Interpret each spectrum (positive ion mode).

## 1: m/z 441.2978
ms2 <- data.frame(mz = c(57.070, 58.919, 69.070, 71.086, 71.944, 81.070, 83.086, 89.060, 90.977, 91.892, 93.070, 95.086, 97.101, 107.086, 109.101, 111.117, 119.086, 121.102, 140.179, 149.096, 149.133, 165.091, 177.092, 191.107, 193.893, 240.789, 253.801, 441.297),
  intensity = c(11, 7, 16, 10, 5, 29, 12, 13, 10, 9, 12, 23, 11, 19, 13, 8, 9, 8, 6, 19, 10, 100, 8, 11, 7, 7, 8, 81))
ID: Ion formula probably C26H42NaO4+. Eluted at 5.5 min.
Candidates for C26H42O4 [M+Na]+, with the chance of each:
11'-Carboxy-alpha-chromanol, Cc1c(C)c2c(c(C)c1O)CCC(C)(CCCC(C)CCCC(C)CCC(=O)O)O2 (0.29)
Cc1c(C)c2c(c(C)c1OCOCO)CCC(C)(C=CCC(C)CCCC(C)C)O2 (0.11)
not listed (0.60)

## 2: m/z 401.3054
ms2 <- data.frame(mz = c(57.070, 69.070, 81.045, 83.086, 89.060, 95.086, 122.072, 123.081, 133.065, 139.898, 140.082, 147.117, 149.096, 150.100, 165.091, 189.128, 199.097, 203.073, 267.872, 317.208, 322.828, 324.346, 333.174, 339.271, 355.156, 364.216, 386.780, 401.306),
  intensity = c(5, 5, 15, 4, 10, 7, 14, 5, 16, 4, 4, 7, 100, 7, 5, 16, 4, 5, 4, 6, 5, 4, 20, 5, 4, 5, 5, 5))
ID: Ion formula probably C26H41O3+. Eluted at 5.5 min.
Candidates, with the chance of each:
Maxacalcitol, C=C1C(=CC=C2CCCC3(C)C2CCC3C(C)OCCC(C)(C)O)CC(O)CC1O as [M+H-H2O]+ (0.26)
CCCCOC1=CC2=CCC3C(CCC4(C)C(OC(=O)CC)CCC34)C2(C)CC1 as [M+H]+ (0.07)
not listed (0.67)

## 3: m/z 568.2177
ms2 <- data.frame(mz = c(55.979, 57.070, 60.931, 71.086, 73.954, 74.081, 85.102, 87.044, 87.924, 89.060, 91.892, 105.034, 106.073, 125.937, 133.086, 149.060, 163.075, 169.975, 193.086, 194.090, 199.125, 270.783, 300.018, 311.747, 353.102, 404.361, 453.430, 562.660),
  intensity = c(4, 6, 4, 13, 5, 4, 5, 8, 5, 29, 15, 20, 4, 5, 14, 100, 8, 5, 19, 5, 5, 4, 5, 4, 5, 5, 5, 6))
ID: Ion C30H34NO10+, likely [M+NH4]+ of C30H30O10; structure open. This scan alone may not settle the call. Eluted at 5.6 min.
Candidates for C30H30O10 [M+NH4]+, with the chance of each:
O=C(OCCOCCOC(=O)c1ccccc1C(=O)OCCOCCOC(=O)c1ccccc1)c1ccccc1 (in silico) (0.17)
not listed (0.83)

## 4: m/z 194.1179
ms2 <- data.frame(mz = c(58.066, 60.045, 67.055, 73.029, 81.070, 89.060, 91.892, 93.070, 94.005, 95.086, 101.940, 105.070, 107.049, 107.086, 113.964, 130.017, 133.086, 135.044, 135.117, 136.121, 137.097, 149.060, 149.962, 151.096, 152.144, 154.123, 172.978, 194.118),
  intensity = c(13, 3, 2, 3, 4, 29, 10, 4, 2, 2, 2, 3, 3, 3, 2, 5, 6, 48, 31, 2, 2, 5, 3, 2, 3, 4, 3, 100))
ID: Losses from the precursor: C3H9N to 135.044. Assigned ions: 149.060 C9H9O2+, 135.117 C10H15+, 135.044 C8H7O2+, 93.070 C7H9+, 81.070 C6H9+, 58.066 C3H8N+. Ion formula probably C11H16NO2+. Eluted at 5.6 min.
Candidates, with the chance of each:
(3-carboxyphenyl)methyl-trimethylazanium, C[N+](C)(C)Cc1cccc(C(=O)O)c1 as [M]+ (0.30)
(4-carboxyphenyl)methyl-trimethylazanium, C[N+](C)(C)Cc1ccc(C(=O)O)cc1 as [M]+ (0.17)
1,3-Benzodioxolylbutanamine, CCC(N)Cc1ccc2c(c1)OCO2 as [M+H]+ (0.07)
not listed (0.46)

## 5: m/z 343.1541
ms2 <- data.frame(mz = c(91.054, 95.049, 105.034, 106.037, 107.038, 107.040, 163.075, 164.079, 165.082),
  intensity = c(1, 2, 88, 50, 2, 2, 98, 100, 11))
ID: Ion formula C20H23O5+; adduct and structure open. This scan alone may not settle the call. Eluted at 5.6 min.

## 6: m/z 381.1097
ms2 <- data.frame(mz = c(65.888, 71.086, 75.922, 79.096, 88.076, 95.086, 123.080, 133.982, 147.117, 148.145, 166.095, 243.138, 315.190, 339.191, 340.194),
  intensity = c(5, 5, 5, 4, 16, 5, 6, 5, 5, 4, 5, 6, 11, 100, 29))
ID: By mass alone: 123.080 C8H11O+, 95.086 C7H11+, 88.076 C4H10NO+, 71.086 C5H11+. No confident formula. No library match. Eluted at 5.6 min.

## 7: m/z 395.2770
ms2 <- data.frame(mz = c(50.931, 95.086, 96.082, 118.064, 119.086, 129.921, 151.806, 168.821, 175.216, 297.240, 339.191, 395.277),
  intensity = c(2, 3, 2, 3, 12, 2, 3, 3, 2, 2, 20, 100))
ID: Ion formula probably C21H40NaO5+. Another ion of the same compound would help confirm this. Eluted at 5.6 min.

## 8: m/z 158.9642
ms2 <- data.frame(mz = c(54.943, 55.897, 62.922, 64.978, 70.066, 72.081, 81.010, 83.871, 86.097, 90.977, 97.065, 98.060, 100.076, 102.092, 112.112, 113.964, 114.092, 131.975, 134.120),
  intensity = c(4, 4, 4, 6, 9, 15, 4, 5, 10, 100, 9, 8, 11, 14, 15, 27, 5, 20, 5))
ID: Likely inorganic or metal-containing ion. This scan alone may not settle the call. Eluted at 5.7 min.

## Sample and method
Source: Homo sapiens
Instrument: Q Exactive
Study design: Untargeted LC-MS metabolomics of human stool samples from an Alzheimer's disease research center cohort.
Material: stool
Project: U19 Stanford ADRC Samples
Repository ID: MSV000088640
